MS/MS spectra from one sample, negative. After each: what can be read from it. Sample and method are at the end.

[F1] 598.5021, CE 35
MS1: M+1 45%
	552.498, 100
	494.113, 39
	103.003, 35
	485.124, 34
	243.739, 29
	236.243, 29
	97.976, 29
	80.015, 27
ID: Ion formula probably C35H68NO6-. Retention time: 371 s.
Peaks: 552.498 C34H66NO4- (CH2O2 lost); 103.003 C3H3O4-; 80.015 C4H2NO-

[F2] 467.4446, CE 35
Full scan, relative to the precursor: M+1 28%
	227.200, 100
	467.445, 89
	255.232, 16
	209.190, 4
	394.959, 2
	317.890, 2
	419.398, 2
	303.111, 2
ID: Likely formula C30H60O3 ([M-H]-, ion C30H59O3-). Likely class: Fatty Acyls. Retention time: 364 s.
Peaks: 467.445 C30H59O3- (precursor); 255.232 C16H31O2-; 227.200 C14H27O2-
Possible structures for C30H60O3 [M-H]- (probability): 16-hydroxyhexadecyl tetradecanoate, CCCCCCCCCCCCCC(=O)OCCCCCCCCCCCCCCCCO 0.07; 2-hydroxyhexadecyl tetradecanoate, CCCCCCCCCCCCCCC(O)COC(=O)CCCCCCCCCCCCC 0.04; none of these 0.89

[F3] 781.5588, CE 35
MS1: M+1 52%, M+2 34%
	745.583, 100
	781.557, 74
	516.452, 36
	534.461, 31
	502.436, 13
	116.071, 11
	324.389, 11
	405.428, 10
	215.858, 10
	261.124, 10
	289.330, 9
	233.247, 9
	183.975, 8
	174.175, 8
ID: Neutral losses: HCl to 745.583. No formula scored well. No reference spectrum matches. Retention time: 360 s.

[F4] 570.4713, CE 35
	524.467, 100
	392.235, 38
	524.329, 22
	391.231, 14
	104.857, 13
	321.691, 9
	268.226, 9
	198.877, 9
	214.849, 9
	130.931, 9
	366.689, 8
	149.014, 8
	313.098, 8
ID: Ion formula probably C33H64NO6-. Retention time: 373 s.
Peaks: 524.467 C32H62NO4- (CH2O2 lost); 268.226 C16H30NO2-

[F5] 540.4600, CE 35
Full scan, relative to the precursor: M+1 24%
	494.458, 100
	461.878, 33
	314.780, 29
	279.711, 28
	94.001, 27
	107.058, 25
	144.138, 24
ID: Ion formula probably C32H62NO5-. This scan alone may not settle the call. Retention time: 370 s.
Peaks: 494.458 C31H60NO3- (CH2O2 lost); 144.138 C8H18NO-

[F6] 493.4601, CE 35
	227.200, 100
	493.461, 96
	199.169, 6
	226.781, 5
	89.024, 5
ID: Ion formula probably C32H61O3-. The spectrum may be mixed. Retention time: 369 s.
Peaks: 493.461 C32H61O3- (precursor); 227.200 C14H27O2-; 199.169 C12H23O2-; 89.024 C3H5O3-
Possible structures for C32H62O3 [M-H]- (probability): [(Z,12R)-12-hydroxyoctadec-9-enyl] tetradecanoate, CCCCCCCCCCCCCC(=O)OCCCCCCCCC=CCC(O)CCCCCC 0.26; dodecanoyl icosanoate, CCCCCCCCCCCCCCCCCCCC(=O)OC(=O)CCCCCCCCCCC 0.08; 14-hydroxytetradecyl (Z)-octadec-9-enoate, CCCCCCCCC=CCCCCCCCC(=O)OCCCCCCCCCCCCCCO 0.05; none of these 0.61

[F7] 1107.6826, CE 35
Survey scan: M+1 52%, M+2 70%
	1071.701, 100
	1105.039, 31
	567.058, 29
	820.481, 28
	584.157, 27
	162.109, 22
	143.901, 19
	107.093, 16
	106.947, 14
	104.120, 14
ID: Neutral losses: HCl to 1071.701. No formula scored well. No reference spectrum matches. Retention time: 365 s.

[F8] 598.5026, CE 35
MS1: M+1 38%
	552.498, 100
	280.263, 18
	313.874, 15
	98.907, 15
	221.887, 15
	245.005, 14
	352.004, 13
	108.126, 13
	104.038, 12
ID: Ion formula probably C35H68NO6-. Retention time: 364 s.
Peaks: 552.498 C34H66NO4- (CH2O2 lost); 280.263 C18H34NO-

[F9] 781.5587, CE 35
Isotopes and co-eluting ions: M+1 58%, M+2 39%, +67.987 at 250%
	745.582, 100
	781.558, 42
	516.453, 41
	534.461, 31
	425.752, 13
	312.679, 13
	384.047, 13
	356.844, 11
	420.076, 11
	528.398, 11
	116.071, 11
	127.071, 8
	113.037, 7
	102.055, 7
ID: Neutral losses: HCl to 745.582. No formula scored well. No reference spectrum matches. Retention time: 370 s.

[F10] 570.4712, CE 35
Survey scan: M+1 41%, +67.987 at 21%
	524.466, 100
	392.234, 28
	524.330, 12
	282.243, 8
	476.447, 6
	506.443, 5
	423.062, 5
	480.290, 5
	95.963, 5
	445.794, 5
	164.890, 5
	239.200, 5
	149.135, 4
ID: Ion formula probably C33H64NO6-. Retention time: 354 s.
Peaks: 524.466 C32H62NO4- (CH2O2 lost); 506.443 C28H60NO6- (C5H4 lost); 476.447 C31H58NO2- (C2H6O4 lost); 282.243 C17H32NO2-; 239.200 C15H27O2-

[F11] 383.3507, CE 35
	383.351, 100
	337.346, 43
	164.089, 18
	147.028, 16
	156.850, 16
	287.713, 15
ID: Ion formula probably C24H47O3-. Retention time: 357 s.

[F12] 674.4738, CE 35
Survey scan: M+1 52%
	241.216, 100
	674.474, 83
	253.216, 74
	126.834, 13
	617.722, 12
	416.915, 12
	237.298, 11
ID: Likely formula C36H70NO8P ([M-H]-, ion C36H69NO8P-). Retention time: 356 s.
Peaks: 674.474 C36H69NO8P- (precursor); 253.216 C16H29O2-; 241.216 C15H29O2-

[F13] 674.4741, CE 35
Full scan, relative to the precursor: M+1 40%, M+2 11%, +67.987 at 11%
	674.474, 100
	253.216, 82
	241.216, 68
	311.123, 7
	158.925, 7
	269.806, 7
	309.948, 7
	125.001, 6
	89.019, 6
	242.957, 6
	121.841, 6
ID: Likely formula C36H70NO8P ([M-H]-, ion C36H69NO8P-). Retention time: 363 s.
Peaks: 674.474 C36H69NO8P- (precursor); 311.123 C12H24O7P-; 253.216 C16H29O2-; 241.216 C15H29O2-; 125.001 C2H6O4P-

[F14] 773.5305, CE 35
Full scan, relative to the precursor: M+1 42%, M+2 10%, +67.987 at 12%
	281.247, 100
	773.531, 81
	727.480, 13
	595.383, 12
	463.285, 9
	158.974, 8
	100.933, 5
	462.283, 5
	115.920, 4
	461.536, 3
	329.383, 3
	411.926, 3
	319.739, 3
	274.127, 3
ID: Ion formula probably C42H78O10P-. This scan alone may not settle the call. Retention time: 370 s.
Peaks: 773.531 C42H78O10P- (precursor); 281.247 C18H33O2-

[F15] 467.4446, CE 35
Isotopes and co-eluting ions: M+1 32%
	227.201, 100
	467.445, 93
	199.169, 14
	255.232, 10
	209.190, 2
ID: Likely formula C30H60O3 ([M-H]-, ion C30H59O3-). Likely class: Fatty Acyls. Retention time: 370 s.
Peaks: 467.445 C30H59O3- (precursor); 255.232 C16H31O2-; 227.201 C14H27O2-; 199.169 C12H23O2-
Possible structures for C30H60O3 [M-H]- (probability): 16-hydroxyhexadecyl tetradecanoate, CCCCCCCCCCCCCC(=O)OCCCCCCCCCCCCCCCCO 0.07; 2-hydroxyhexadecyl tetradecanoate, CCCCCCCCCCCCCCC(O)COC(=O)CCCCCCCCCCCCC 0.04; none of these 0.89

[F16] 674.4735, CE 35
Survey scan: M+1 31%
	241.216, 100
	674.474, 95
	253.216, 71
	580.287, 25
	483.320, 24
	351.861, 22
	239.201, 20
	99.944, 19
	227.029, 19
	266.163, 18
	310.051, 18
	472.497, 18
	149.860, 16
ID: Tentatively the lipid PE 31:1 (C36H70NO8P, [M-H]-). Retention time: 372 s.
Peaks: 674.474 C36H69NO8P- (precursor); 483.320 C27H48O5P-; 253.216 C16H29O2-; 241.216 C15H29O2-; 239.201 C15H27O2-

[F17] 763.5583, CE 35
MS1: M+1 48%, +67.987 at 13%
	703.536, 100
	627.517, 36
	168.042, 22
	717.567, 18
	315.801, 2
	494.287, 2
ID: Ion formula probably C40H80N2O9P-. This scan alone may not settle the call. Retention time: 367 s.
Peaks: 703.536 C38H76N2O7P- (C2H4O2 lost); 168.042 C4H11NO4P-

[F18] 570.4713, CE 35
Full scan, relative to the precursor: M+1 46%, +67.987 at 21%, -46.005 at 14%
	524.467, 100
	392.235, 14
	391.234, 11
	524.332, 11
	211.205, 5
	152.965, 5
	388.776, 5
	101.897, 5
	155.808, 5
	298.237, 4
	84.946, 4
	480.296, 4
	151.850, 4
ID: Ion formula probably C33H64NO6-. Retention time: 357 s.
Peaks: 524.467 C32H62NO4- (CH2O2 lost); 298.237 C17H32NO3-; 211.205 C14H27O-

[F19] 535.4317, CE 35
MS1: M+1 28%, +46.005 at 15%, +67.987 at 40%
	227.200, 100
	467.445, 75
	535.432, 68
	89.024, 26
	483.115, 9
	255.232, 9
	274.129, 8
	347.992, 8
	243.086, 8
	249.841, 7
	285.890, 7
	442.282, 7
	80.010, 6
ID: Ion formula probably C31H60NaO5-. This ion alone may not settle the call. Retention time: 366 s.
Peaks: 535.432 C31H60NaO5- (precursor); 467.445 C30H59O3- (CHNaO2 lost); 255.232 C16H31O2-; 227.200 C14H27O2-; 89.024 C3H5O3-

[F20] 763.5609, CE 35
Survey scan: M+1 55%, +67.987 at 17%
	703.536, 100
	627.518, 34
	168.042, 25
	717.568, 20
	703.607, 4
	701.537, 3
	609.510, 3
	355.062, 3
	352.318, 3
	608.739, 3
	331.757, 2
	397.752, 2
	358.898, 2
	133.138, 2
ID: Ion formula probably C40H80N2O9P-. This scan alone may not settle the call. Retention time: 361 s.
Peaks: 703.536 C38H76N2O7P- (C2H4O2 lost); 168.042 C4H11NO4P-

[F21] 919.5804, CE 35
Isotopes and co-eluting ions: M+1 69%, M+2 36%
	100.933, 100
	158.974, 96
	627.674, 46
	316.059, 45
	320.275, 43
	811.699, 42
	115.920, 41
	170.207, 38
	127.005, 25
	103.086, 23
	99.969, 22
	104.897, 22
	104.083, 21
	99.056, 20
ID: No formula scored well. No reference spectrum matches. Retention time: 361 s.

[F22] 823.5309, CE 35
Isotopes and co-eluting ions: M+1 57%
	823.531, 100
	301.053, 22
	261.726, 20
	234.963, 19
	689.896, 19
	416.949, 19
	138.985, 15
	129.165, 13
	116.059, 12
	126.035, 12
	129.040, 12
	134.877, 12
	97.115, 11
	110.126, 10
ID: Ion formula probably C42H80O13P-. This scan alone may not settle the call. Retention time: 367 s.

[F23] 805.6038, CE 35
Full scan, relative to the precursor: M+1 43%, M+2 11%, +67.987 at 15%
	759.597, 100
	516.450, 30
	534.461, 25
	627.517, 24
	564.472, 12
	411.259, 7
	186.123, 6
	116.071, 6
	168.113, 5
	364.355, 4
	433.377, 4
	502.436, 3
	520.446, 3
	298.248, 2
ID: Ion formula probably C45H81N4O8-. Retention time: 372 s.
Peaks: 759.597 C44H79N4O6- (CH2O2 lost); 534.461 C32H60N3O3-; 516.450 C32H58N3O2-; 411.259 C20H35N4O5-; 186.123 C8H16N3O2-; 168.113 C8H14N3O-; 116.071 C5H10NO2-

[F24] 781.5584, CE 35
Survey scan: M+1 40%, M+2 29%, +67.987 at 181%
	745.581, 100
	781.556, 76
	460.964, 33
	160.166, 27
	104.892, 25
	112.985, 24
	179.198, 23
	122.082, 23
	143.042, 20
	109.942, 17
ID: Neutral losses: HCl to 745.581. No formula scored well. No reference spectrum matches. Retention time: 373 s.

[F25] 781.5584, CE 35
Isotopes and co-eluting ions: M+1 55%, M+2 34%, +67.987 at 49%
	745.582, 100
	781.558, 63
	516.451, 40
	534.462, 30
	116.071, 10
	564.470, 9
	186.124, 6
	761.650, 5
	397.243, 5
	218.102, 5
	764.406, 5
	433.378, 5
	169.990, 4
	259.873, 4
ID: Neutral losses: HCl to 745.582. No formula scored well. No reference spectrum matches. Retention time: 367 s.

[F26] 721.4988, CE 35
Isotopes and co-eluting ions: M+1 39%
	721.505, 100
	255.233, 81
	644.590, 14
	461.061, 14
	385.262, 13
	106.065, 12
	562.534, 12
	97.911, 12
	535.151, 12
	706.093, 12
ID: Ion formula probably C38H74O10P-. Retention time: 362 s.
Peaks: 721.505 C38H74O10P- (precursor); 255.233 C16H31O2-

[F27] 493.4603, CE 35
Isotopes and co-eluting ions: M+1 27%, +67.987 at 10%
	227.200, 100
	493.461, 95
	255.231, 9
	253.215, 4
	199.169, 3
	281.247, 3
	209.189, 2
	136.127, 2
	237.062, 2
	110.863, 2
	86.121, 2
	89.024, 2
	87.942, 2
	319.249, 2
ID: Ion formula probably C32H61O3-. Retention time: 372 s.
Peaks: 493.461 C32H61O3- (precursor); 255.231 C16H31O2-; 227.200 C14H27O2-
Possible structures for C32H62O3 [M-H]- (probability): [(Z,12R)-12-hydroxyoctadec-9-enyl] tetradecanoate, CCCCCCCCCCCCCC(=O)OCCCCCCCCC=CCC(O)CCCCCC 0.42; 14-hydroxytetradecyl (Z)-octadec-9-enoate, CCCCCCCCC=CCCCCCCCC(=O)OCCCCCCCCCCCCCCO 0.04; none of these 0.54

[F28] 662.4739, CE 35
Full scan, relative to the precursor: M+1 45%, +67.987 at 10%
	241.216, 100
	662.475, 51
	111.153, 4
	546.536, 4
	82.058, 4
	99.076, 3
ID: Likely formula C35H70NO8P ([M-H]-, ion C35H69NO8P-). Likely class: Glycerophospholipids. Retention time: 373 s.
Peaks: 662.475 C35H69NO8P- (precursor); 241.216 C15H29O2-

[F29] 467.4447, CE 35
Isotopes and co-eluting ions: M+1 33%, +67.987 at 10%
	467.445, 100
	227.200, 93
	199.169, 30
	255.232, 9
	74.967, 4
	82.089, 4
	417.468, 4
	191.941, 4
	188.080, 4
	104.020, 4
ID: Likely formula C30H60O3 ([M-H]-, ion C30H59O3-). Retention time: 373 s.
Peaks: 467.445 C30H59O3- (precursor); 255.232 C16H31O2-; 227.200 C14H27O2-; 199.169 C12H23O2-
Possible structures for C30H60O3 [M-H]- (probability): 16-hydroxyhexadecyl tetradecanoate, CCCCCCCCCCCCCC(=O)OCCCCCCCCCCCCCCCCO 0.07; 2-hydroxyhexadecyl tetradecanoate, CCCCCCCCCCCCCCC(O)COC(=O)CCCCCCCCCCCCC 0.04; none of these 0.89

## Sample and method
Sample origin: Homo sapiens
Acquired on: Obitrap ID-X Tribrid
Study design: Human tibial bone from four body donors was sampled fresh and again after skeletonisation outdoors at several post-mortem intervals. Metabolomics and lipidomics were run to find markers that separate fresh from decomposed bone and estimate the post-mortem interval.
Method: HILIC, negative ESI, metabolomics
Decomposition stage: Skeletonised
Material: tibial bone
Clinical group: deceased body donor
Time: 219 days post-mortem
Title: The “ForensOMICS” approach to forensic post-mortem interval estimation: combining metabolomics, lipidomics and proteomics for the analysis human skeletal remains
